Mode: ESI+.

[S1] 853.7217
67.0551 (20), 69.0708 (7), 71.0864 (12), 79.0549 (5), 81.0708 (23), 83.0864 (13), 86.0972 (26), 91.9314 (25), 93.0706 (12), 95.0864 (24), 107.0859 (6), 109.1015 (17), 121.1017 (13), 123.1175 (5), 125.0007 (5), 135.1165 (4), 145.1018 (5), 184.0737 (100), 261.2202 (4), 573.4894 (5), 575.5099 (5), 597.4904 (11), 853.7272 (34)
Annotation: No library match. Formula: undetermined. Small ions: 121.1017 C9H13+, 109.1015 C8H13+, 107.0859 C8H11+, 95.0864 C7H11+, 93.0706 C7H9+, 86.0972 C5H12N+, 83.0864 C6H11+, 81.0708 C6H9+, 79.0549 C6H7+, 71.0864 C5H11+, 69.0708 C5H9+, 67.0551 C5H7+. Retention time: 957 s.

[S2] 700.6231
55.0188 (54, C3H3O+), 59.0500 (5, C3H7O+), 73.0293 (15, C3H5O2+), 89.0063 (57, C3H5OS+), 91.9320 (6), 115.0218 (37, C5H7OS+), 143.0164 (100, C6H7O2S+), 161.0267 (8), 413.3094 (36), 683.6002 (6, C42H83O4S+)
Annotation: Best ion formula, uncertain: C42H86NO4S+. Retention time: 961 s.
Chance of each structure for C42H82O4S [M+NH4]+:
  0.20 CC(C)CCCCCCCCCCCCCCCOC(=O)CCSCCC(=O)OCCCCCCCCCCCCCCCC(C)C
  0.11 octadecyl 3-(3-octadecoxy-3-oxopropyl)sulfanylpropanoate, CCCCCCCCCCCCCCCCCCOC(=O)CCSCCC(=O)OCCCCCCCCCCCCCCCCCC
  0.07 CCCCCCCCC(CCCCCCCC)COC(=O)CCSCCC(=O)OCC(CCCCCCCC)CCCCCCCC
  0.62 something else

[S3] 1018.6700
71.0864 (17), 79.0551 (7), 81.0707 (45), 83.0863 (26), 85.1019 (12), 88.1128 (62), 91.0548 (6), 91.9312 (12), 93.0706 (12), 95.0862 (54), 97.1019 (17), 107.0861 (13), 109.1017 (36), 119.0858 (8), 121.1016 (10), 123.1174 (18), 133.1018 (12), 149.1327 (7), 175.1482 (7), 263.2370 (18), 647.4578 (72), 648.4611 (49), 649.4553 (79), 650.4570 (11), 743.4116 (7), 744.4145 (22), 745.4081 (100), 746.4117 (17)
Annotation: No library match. Formula: undetermined. Small ions: 149.1327 C11H17+, 133.1018 C10H13+, 123.1174 C9H15+, 121.1016 C9H13+, 119.0858 C9H11+, 109.1017 C8H13+, 107.0861 C8H11+, 97.1019 C7H13+, 95.0862 C7H11+, 93.0706 C7H9+, 91.0548 C7H7+, 88.1128 C5H14N+, 85.1019 C6H13+, 83.0863 C6H11+, 81.0707 C6H9+, 79.0551 C6H7+, 71.0864 C5H11+. Retention time: 963 s.

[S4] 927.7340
67.0551 (9, C5H7+), 69.0706 (4, C5H9+), 71.0864 (2, C5H11+), 74.0972 (16), 79.0550 (5, C6H7+), 81.0707 (9, C6H9+), 83.0863 (3, C6H11+), 88.1128 (12), 91.0548 (5, C7H7+), 91.9310 (4), 93.0704 (5, C7H9+), 95.0862 (8, C7H11+), 97.1019 (2, C7H13+), 102.1283 (2), 103.0768 (2, C5H11O2+), 103.0846 (5), 105.0705 (2, C8H9+), 107.0859 (4, C8H11+), 109.1018 (3, C8H13+), 119.0861 (2, C9H11+), 121.1018 (3, C9H13+), 123.1171 (2, C9H15+), 131.0859 (2, C10H11+), 133.1015 (2, C10H13+), 135.1170 (2, C10H15+), 647.5025 (3), 649.5204 (2), 927.7418 (100, C59H100NaO6+ (precursor))
Annotation: Best ion formula, uncertain: C59H100NaO6+. Retention time: 962 s.

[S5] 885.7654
67.0551 (98, C5H7+), 69.0708 (42, C5H9+), 79.0551 (31, C6H7+), 81.0706 (100, C6H9+), 83.0863 (33, C6H11+), 91.0548 (16, C7H7+), 93.0705 (33, C7H9+), 95.0862 (89, C7H11+), 97.1019 (21, C7H13+), 102.1284 (21, C6H16N+), 105.0704 (10, C8H9+), 107.0861 (23, C8H11+), 109.1017 (41, C8H13+), 119.0860 (9, C9H11+), 121.1016 (25, C9H13+), 123.1173 (18, C9H15+), 133.1014 (10, C10H13+), 135.1170 (20, C10H15+), 149.1326 (11, C11H17+), 184.0737 (12, C9H12O4+•), 263.2373 (15, C18H31O+), 587.5043 (93), 588.5078 (60), 589.5129 (12), 599.5051 (56), 600.5094 (33), 601.5125 (11), 885.7587 (10)
Annotation: Best ion formula, uncertain: C55H101N2O6+. This ion alone may not settle the call. Retention time: 959 s.

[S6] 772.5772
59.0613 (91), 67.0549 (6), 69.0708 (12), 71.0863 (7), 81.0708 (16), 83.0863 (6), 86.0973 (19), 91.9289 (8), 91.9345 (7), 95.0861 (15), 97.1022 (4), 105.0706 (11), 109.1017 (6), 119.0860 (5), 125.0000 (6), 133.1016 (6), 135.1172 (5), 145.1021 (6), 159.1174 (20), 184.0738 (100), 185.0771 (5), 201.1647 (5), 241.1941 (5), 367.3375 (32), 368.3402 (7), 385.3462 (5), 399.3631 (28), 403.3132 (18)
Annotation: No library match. Formula: undetermined. Small ions: 159.1174 C12H15+, 145.1021 C11H13+, 133.1016 C10H13+, 119.0860 C9H11+, 109.1017 C8H13+, 105.0706 C8H9+, 95.0861 C7H11+, 86.0973 C5H12N+, 83.0863 C6H11+, 81.0708 C6H9+, 71.0863 C5H11+, 69.0708 C5H9+, 67.0549 C5H7+, 59.0613 C2H7N2+. Retention time: 958 s.

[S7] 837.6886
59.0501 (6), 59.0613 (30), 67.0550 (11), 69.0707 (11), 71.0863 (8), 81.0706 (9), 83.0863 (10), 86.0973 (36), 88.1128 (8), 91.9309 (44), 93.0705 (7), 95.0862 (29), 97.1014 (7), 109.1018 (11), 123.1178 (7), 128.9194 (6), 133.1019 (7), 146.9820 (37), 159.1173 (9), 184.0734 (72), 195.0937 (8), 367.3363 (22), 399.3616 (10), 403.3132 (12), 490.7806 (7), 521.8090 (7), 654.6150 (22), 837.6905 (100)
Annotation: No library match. Formula: undetermined. Small ions: 159.1173 C12H15+, 133.1019 C10H13+, 123.1178 C9H15+, 109.1018 C8H13+, 97.1014 C7H13+, 95.0862 C7H11+, 93.0705 C7H9+, 88.1128 C5H14N+, 86.0973 C5H12N+, 83.0863 C6H11+, 81.0706 C6H9+, 71.0863 C5H11+, 69.0707 C5H9+, 67.0550 C5H7+, 59.0613 C2H7N2+, 59.0501 C3H7O+. Retention time: 963 s.

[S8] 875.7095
67.0550 (12, C5H7+), 69.0708 (7, C5H9+), 71.0863 (9, C5H11+), 79.0549 (8, C6H7+), 81.0706 (19, C6H9+), 83.0863 (9, C6H11+), 85.1019 (5, C6H13+), 88.1128 (4), 91.0548 (4, C7H7+), 91.9299 (6), 93.0705 (12, C7H9+), 95.0863 (21, C7H11+), 97.1019 (5, C7H13+), 107.0862 (6, C8H11+), 109.1017 (10, C8H13+), 119.0859 (4, C9H11+), 121.1017 (5, C9H13+), 123.1172 (6, C9H15+), 135.1175 (4, C10H15+), 367.3342 (6), 403.3132 (4), 573.4885 (4), 575.5031 (4), 576.5051 (4), 595.4723 (4), 597.4882 (10), 619.4717 (3, C39H64NaO4+), 875.7111 (100, C55H96NaO6+ (precursor))
Annotation: Best ion formula, uncertain: C55H96NaO6+. Retention time: 959 s.

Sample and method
Organism: Homo sapiens
Instrument: Q-Exactive
Preparation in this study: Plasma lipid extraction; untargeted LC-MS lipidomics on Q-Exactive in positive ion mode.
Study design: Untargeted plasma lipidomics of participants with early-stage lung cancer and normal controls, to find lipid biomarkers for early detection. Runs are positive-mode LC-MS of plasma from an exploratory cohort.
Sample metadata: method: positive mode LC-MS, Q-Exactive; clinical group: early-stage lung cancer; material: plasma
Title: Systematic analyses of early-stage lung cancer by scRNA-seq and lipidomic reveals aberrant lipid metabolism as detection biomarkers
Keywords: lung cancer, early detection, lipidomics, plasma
